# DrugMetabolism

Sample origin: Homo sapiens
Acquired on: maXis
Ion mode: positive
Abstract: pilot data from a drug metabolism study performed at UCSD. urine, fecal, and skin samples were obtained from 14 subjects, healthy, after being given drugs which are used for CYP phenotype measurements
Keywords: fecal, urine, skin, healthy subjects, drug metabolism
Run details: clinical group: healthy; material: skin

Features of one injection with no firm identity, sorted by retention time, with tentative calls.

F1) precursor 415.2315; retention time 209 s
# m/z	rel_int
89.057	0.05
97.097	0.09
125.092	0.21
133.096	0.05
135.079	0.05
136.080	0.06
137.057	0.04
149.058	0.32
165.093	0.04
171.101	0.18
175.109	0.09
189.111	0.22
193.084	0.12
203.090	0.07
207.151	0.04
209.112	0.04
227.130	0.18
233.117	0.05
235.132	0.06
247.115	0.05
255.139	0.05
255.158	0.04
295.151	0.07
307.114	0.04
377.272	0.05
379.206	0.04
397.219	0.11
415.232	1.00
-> Ion formula probably C21H35O8+.
Peaks: m/z 415.232 C21H35O8+ precursor; m/z 397.219 C21H33O7+ (H2O lost); m/z 379.206 C21H31O6+ (2 H2O lost); m/z 295.151 C16H23O5+; m/z 255.158 C14H23O4+; m/z 247.115 C11H19O6+; m/z 235.132 C14H19O3+; m/z 203.090 C9H15O5+; m/z 193.084 C11H13O3+; m/z 189.111 C9H17O4+; m/z 175.109 C12H15O+; m/z 171.101 C9H15O3+; m/z 149.058 C9H9O2+; m/z 137.057 C8H9O2+; m/z 135.079 C9H11O+

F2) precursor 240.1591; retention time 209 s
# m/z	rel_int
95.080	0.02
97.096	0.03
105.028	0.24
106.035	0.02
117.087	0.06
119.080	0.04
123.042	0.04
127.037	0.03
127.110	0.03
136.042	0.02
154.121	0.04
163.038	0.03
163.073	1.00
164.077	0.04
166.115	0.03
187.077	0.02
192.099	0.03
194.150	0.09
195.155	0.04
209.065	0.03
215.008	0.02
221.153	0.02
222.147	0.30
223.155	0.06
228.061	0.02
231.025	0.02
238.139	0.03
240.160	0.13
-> Tentatively isoetharine, CCC(NC(C)C)C(O)c1ccc(O)c(O)c1 (C13H21NO3, [M+H]+). Likely class: Benzene and substituted derivatives.
Peaks: m/z 240.160 C13H22NO3+ precursor; m/z 222.147 C13H20NO2+ (H2O lost); m/z 163.073 C10H11O2+ (C3H11NO lost)
Candidates for C13H21NO3 [M+H]+, with the chance of each: isoetharine, CCC(NC(C)C)C(O)c1ccc(O)c(O)c1, p=69%; none of these, p=31%

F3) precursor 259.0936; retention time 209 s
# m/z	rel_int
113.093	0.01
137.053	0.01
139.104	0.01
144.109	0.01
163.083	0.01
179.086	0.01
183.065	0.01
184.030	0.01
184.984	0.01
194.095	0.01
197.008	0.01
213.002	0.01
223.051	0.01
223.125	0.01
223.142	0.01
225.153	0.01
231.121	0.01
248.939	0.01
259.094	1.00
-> Ion formula probably C13H16NaO4+. A better scan would help confirm this.

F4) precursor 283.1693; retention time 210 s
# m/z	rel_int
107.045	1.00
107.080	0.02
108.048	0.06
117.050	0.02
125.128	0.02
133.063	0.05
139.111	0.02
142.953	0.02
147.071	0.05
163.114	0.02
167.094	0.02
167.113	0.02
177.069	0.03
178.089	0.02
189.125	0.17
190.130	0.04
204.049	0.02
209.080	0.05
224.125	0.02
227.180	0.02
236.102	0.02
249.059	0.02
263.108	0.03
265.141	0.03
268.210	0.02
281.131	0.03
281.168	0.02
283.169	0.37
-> Ion formula probably C19H23O2+. A better scan would help confirm this. Much of the strong signal is not assigned to this ion.

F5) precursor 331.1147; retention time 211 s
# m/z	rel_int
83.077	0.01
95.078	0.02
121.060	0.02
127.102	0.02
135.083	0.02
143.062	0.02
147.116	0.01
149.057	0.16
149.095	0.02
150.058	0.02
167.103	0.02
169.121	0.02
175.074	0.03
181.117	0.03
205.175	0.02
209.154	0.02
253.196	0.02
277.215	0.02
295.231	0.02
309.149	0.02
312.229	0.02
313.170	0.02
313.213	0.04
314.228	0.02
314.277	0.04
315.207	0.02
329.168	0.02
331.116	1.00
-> Ion formula probably C16H20NaO6+.

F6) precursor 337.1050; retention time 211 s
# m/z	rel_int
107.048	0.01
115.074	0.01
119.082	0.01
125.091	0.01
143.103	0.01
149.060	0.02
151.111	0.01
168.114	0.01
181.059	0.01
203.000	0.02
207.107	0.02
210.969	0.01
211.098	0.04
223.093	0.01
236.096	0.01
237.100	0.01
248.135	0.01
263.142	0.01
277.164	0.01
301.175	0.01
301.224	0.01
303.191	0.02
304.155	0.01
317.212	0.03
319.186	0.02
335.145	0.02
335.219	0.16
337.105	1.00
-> Ion formula probably C18H18NaO5+. This ion alone may not settle the call.

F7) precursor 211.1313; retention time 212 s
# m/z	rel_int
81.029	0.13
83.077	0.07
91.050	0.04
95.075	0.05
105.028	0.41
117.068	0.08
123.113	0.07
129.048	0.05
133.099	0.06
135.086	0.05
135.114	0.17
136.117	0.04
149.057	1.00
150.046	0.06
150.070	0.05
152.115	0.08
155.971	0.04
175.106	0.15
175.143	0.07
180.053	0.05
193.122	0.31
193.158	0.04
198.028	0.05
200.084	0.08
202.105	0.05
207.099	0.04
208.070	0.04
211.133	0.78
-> The ion is C12H19O3+. A better scan would help confirm this. Much of the strong signal is not assigned to this ion.

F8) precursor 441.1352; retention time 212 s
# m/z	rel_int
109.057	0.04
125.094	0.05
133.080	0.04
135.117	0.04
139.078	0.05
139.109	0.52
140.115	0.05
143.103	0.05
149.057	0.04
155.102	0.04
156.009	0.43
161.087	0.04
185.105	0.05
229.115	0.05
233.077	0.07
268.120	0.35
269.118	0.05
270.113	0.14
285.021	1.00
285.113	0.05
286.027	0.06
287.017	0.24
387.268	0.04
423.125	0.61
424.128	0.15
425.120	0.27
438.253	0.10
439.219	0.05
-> Ion formula probably C19H26ClN4O4S+.
Peaks: m/z 423.125 C19H24ClN4O3S+ (H2O lost); m/z 285.021 C10H10ClN4O2S+; m/z 270.113 C13H20NO3S+; m/z 229.115 C10H17N2O4+; m/z 185.105 C12H13N2+; m/z 156.009 C6H6NO2S+; m/z 125.094 C8H13O+

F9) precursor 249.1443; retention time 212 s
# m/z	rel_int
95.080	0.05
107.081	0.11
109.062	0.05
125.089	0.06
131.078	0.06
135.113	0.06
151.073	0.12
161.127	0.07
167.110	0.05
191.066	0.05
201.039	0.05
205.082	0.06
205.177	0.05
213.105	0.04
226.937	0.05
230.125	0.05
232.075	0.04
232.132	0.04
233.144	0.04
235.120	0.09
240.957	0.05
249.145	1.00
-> The ion is C13H22NaO3+. This ion alone may not settle the call.

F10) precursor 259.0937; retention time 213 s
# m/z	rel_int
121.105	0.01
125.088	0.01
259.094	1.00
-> Ion formula probably C13H16NaO4+. A better scan would help confirm this.

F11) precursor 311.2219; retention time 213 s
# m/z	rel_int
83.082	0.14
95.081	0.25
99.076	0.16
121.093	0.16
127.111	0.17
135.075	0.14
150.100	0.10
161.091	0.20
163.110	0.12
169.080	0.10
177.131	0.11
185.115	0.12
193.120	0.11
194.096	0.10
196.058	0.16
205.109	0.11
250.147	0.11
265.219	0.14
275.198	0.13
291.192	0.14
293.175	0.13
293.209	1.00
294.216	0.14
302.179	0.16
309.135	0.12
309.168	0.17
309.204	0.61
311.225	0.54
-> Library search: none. Ranked ion formulas (unconfirmed): C18H31O4+ 0.82. Top candidate: [M+H]+ of C18H30O4. If C18H31O4+: fragment formulas: 293.209 C18H29O3+, 275.198 C18H27O2+, 193.120 C12H17O2+, 185.115 C10H17O3+, 163.110 C11H15O+, 127.111 C8H15O+. Mass differences fit H2O to 293.209, 2 H2O to 275.198.

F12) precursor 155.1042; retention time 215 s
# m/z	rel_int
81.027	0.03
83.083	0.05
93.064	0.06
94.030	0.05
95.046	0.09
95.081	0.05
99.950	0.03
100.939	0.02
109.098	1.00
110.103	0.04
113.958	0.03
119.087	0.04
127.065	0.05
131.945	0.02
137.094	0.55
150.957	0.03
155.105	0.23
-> Ion formula probably C7H16NaO2+.
Peaks: m/z 137.094 C7H14NaO+ (H2O lost); m/z 95.046 C4H8NaO+ (C3H8O lost)

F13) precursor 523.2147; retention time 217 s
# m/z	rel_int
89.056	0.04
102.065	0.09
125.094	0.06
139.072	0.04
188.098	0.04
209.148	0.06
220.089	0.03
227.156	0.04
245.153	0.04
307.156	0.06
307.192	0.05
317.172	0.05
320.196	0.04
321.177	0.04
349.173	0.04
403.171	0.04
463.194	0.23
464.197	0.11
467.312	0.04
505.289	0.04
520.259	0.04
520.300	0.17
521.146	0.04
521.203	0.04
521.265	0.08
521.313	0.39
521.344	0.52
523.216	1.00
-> Ion formula probably C24H36NaO11+. A better scan would help confirm this.

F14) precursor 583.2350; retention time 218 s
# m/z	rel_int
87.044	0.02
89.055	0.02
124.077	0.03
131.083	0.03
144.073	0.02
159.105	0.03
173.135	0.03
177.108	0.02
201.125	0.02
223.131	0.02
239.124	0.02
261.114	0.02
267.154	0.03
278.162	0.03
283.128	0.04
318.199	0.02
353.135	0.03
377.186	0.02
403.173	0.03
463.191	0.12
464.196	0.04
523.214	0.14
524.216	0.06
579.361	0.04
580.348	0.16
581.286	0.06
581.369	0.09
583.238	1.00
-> Ion formula probably C26H40NaO13+. A better scan would help confirm this.
Peaks: m/z 583.238 C26H40NaO13+ precursor; m/z 403.173 C20H28NaO7+; m/z 377.186 C19H30NaO6+; m/z 353.135 C12H26NaO10+; m/z 267.154 C13H24NaO4+; m/z 87.044 C4H7O2+

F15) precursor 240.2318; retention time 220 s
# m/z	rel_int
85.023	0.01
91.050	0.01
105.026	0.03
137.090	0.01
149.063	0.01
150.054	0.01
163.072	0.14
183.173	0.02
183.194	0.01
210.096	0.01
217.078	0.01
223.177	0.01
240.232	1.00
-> Ion formula probably C15H30NO+. Possibly formed in the source.

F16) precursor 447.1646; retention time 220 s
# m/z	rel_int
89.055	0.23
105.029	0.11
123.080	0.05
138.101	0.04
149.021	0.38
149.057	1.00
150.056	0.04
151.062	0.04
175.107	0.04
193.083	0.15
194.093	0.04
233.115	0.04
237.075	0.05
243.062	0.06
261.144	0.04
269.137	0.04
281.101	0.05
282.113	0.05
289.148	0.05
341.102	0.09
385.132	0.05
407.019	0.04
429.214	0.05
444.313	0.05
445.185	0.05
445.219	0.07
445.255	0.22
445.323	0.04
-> Likely formula C23H26O9 ([M+H]+, ion C23H27O9+). Likely class: Benzene and substituted derivatives. A better scan would help confirm this.
Peaks: m/z 341.102 C19H17O6+; m/z 281.101 C14H17O6+; m/z 243.062 C14H11O4+; m/z 237.075 C12H13O5+; m/z 193.083 C11H13O3+; m/z 149.057 C9H9O2+; m/z 149.021 C8H5O3+; m/z 123.080 C8H11O+
Candidates for C23H26O9 [M+H]+, with the chance of each: O=C(OCCOCCOC(=O)c1ccccc1C(=O)OCCOCCO)c1ccccc1 (in silico), p=12%; none of these, p=88%

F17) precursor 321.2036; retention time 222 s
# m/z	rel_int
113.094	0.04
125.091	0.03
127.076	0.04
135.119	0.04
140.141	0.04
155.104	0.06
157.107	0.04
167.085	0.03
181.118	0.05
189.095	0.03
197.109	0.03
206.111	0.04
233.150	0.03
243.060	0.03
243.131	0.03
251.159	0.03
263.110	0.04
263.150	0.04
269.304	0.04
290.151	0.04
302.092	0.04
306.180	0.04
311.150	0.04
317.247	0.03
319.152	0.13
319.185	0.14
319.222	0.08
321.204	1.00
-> Ion formula probably C17H30NaO4+. This ion alone may not settle the call.

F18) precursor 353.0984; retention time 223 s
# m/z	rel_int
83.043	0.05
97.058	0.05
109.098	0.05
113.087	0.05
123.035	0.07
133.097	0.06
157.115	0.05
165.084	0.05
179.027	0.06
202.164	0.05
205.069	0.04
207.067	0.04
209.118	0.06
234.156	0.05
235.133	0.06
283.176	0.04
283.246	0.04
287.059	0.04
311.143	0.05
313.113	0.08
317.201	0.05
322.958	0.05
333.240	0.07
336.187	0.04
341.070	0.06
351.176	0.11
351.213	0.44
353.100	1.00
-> The ion is C18H18NaO6+. This ion alone may not settle the call.

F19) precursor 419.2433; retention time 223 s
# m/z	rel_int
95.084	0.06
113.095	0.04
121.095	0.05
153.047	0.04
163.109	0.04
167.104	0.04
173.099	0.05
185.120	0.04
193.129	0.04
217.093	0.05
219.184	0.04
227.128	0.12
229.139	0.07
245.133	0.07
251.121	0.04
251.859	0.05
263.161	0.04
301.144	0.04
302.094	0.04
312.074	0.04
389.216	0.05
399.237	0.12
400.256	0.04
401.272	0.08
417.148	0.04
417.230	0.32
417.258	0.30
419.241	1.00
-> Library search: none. No confident formula. Mass differences fit HF to 399.237. Low-mass fragments fit 121.095 C4H13N2O2+.
